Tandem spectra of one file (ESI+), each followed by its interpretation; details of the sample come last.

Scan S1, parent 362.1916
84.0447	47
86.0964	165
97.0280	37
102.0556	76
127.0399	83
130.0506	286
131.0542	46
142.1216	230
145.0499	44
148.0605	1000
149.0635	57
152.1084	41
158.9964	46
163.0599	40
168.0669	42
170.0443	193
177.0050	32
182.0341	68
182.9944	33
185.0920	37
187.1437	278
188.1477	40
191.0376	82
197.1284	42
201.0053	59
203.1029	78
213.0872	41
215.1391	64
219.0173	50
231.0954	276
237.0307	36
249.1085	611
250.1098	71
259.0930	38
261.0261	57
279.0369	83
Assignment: Main product ions: 249.1085 C9H17N2O6+, 187.1437 C9H19N2O2+, 148.0605 C5H10NO4+, 130.0506 C5H8NO3+. Tentatively Ile-Thr-Glu, CCC(C)C(N)C(=O)NC(C(=O)NC(CCC(=O)O)C(=O)O)C(C)O or a related isomer (C15H27N3O7, [M+H]+). Class: Polypeptides. Retention 0.4 min.

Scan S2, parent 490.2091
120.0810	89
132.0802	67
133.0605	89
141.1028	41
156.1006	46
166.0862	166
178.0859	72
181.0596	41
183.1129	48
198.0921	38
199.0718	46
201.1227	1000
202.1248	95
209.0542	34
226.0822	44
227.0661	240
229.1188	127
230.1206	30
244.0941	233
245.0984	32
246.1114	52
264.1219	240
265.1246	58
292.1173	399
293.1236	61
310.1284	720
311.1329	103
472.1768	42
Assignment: Fragments with one fitting formula: 132.0802 C9H10N+, 120.0810 C8H10N+. Retention 0.5 min.

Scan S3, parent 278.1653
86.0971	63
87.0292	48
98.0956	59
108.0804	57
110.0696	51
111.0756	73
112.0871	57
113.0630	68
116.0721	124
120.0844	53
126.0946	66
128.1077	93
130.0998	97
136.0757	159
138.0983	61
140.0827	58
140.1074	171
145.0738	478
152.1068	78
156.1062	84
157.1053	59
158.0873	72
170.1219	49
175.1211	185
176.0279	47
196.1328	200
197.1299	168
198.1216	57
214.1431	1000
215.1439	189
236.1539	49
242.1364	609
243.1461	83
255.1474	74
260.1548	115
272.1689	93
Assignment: Precursor loses H2O to 260.1548. Fragments with one fitting formula: 140.1074 C8H14NO+, 128.1077 C7H14NO+, 108.0804 C7H10N+, 98.0956 C6H12N+, 86.0971 C5H12N+. Retention 0.6 min.

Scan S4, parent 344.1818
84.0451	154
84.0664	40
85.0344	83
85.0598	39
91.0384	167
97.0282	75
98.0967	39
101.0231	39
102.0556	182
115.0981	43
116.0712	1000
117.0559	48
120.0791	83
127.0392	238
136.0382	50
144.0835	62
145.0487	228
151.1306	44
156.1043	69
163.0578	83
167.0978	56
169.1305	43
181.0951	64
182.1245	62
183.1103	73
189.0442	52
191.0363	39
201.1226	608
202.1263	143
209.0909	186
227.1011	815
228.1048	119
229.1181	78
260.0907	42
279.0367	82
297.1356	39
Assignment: Fragment formulas: 201.1226 C9H17N2O3+, 145.0487 C6H9O4+, 127.0392 C6H7O3+, 116.0712 C5H10NO2+. C15H26N3O6+; most likely C15H25N3O6 as [M+H]+. No structure assigned. Class: Carboxylic acids and derivatives. Retention 0.6 min.
Candidates for C15H25N3O6 [M+H]+, with the chance of each: 22% Glu-Val-Pro, CC(C)C(NC(=O)C(N)CCC(=O)O)C(=O)N1CCCC1C(=O)O; 12% Val-Glu-Pro, CC(C)C(N)C(=O)NC(CCC(=O)O)C(=O)N1CCCC1C(=O)O; 9% Asp-Ile-Pro, CCC(C)C(NC(=O)C(N)CC(=O)O)C(=O)N1CCCC1C(=O)O; 57% other

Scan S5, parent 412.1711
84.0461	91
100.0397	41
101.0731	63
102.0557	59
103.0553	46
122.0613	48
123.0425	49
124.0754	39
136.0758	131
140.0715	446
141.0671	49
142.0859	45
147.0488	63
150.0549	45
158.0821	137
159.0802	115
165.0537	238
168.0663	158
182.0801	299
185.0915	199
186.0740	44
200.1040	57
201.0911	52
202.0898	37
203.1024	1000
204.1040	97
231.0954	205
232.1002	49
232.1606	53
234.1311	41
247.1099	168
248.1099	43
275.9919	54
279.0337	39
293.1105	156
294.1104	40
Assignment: Main product ions: 203.1024 C8H15N2O4+, 185.0915 C8H13N2O3+, 168.0663 C8H10NO3+, 140.0715 C7H10NO2+. Tentatively Thr-Glu-Tyr, CC(O)C(N)C(=O)NC(CCC(=O)O)C(=O)NC(Cc1ccc(O)cc1)C(=O)O or a related isomer (C18H25N3O8, [M+H]+). Retention 0.6 min.
Candidates for C18H25N3O8 [M+H]+, with the chance of each: 24% Thr-Glu-Tyr, CC(O)C(N)C(=O)NC(CCC(=O)O)C(=O)NC(Cc1ccc(O)cc1)C(=O)O; 76% other

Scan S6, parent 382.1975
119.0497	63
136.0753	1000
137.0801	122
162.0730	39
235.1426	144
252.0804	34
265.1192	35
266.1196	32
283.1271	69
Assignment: C18H28N3O6+; most likely C18H27N3O6 as [M+H]+. No structure assigned. Retention 0.7 min.
Candidates for C18H27N3O6 [M+H]+, with the chance of each: 21% Tyr-Ser-Leu, CC(C)CC(NC(=O)C(CO)NC(=O)C(N)Cc1ccc(O)cc1)C(=O)O; 9% Tyr-Val-Thr, CC(C)C(NC(=O)C(N)Cc1ccc(O)cc1)C(=O)NC(C(=O)O)C(C)O; 7% Tyr-Leu-Ser, CC(C)CC(NC(=O)C(N)Cc1ccc(O)cc1)C(=O)NC(CO)C(=O)O; 6% Val-Tyr-Thr, CC(C)C(N)C(=O)NC(Cc1ccc(O)cc1)C(=O)NC(C(=O)O)C(C)O; 57% other

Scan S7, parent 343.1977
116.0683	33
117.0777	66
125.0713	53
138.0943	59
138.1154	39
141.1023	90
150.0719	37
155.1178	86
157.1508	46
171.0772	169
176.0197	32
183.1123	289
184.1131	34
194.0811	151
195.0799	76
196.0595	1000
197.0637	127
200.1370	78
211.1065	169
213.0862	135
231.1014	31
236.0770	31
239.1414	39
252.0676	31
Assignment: Tentatively Leu-Asn-Pro, CC(C)CC(N)C(=O)NC(CC(N)=O)C(=O)N1CCCC1C(=O)O or a related isomer (C15H26N4O5, [M+H]+). This scan alone may not settle the call. Retention 0.8 min.
Candidates for C15H26N4O5 [M+H]+, with the chance of each: 14% Leu-Asn-Pro, CC(C)CC(N)C(=O)NC(CC(N)=O)C(=O)N1CCCC1C(=O)O; 6% Ile-Asn-Pro, CCC(C)C(N)C(=O)NC(CC(N)=O)C(=O)N1CCCC1C(=O)O; 80% other

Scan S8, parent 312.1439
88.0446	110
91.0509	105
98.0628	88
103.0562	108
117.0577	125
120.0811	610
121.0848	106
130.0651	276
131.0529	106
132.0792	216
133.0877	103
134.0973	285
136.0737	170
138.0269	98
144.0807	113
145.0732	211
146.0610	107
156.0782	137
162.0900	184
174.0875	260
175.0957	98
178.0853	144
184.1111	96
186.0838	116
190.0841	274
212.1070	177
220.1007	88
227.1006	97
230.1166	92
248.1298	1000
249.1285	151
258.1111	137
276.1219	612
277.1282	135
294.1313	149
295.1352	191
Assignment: Precursor loses 2 H2O to 276.1219. Main product ions: 276.1219 C15H18NO4+, 120.0811 C8H10N+. C15H22NO6+; most likely C15H21NO6 as [M+H]+. No structure assigned. Retention 0.9 min.
Candidates for C15H21NO6 [M+H]+, with the chance of each: 13% CC1OC(O)(CNC(Cc2ccccc2)C(=O)O)C(O)C1O (in silico); 87% other

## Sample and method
Organism or sample type: Homo sapiens
MS platform: maXis
Sample: extract: methanol-water (4:1); method: positive ESI, C18 RP-UPLC, maXis Impact, 5 uL injection; material: breast milk; clinical group: healthy
